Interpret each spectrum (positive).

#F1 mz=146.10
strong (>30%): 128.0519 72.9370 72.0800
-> Reads as inorganic or metal-containing ion. A better scan would help confirm this. RT = 449 s

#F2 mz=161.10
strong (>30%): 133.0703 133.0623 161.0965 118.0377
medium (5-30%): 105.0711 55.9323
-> Reads as inorganic or metal-containing ion. A better scan would help confirm this. RT = 449 s

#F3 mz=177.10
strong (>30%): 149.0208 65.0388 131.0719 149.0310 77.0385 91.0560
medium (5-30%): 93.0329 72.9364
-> Fragments with one fitting formula: 65.0388 C5H5+. RT = 450 s

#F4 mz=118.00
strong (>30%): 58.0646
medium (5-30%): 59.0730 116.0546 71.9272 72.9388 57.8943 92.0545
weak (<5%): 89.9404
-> Reads as inorganic or metal-containing ion. A better scan would help confirm this. RT = 450 s

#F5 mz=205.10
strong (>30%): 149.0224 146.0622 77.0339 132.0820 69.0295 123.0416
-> Reads as inorganic or metal-containing ion. A better scan would help confirm this. RT = 450 s

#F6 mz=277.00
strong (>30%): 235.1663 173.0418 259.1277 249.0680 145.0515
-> Reads as inorganic or metal-containing ion. A better scan would help confirm this. RT = 450 s

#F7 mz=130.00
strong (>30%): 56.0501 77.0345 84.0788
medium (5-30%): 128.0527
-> Reads as inorganic or metal-containing ion. A better scan would help confirm this. RT = 450 s

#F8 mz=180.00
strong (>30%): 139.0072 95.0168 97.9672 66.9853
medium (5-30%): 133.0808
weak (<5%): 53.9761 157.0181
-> Reads as calcium adduct ion (CaC6H8N2S+). RT = 450 s

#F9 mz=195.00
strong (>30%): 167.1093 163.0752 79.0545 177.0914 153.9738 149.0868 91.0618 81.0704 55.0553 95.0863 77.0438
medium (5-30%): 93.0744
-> Not annotated. RT = 450 s

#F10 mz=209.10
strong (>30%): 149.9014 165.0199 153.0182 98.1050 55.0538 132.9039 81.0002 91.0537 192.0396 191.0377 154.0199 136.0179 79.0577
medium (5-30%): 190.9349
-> Reads as inorganic or metal-containing ion. A better scan would help confirm this. The spectrum may be mixed. RT = 450 s

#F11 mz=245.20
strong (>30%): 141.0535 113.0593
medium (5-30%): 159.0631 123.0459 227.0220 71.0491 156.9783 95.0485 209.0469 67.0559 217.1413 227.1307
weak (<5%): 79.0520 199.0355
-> Reads as inorganic or metal-containing ion. A better scan would help confirm this. RT = 450 s

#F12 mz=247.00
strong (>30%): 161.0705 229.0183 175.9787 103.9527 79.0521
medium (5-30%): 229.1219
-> Reads as inorganic or metal-containing ion. A better scan would help confirm this. RT = 450 s

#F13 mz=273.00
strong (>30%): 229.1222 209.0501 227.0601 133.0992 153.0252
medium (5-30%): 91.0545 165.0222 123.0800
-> No confident match or formula. RT = 451 s

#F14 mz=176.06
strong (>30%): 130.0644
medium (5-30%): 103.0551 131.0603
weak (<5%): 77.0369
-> Reads as inorganic or metal-containing ion. A better scan would help confirm this. RT = 451 s

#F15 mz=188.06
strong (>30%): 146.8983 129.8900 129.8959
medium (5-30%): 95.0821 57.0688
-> Reads as inorganic or metal-containing ion. A better scan would help confirm this. RT = 451 s

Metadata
Sample origin: Mus musculus
Mass spectrometer: ABI Sciex 5600 TripleTOF
Preparation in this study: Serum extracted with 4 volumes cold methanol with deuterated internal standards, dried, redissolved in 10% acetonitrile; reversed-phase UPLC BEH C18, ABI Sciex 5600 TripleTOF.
Genotype: Ahr heterozygous (Ahr+/-)
Treatment: none (chow diet)
Material: serum
This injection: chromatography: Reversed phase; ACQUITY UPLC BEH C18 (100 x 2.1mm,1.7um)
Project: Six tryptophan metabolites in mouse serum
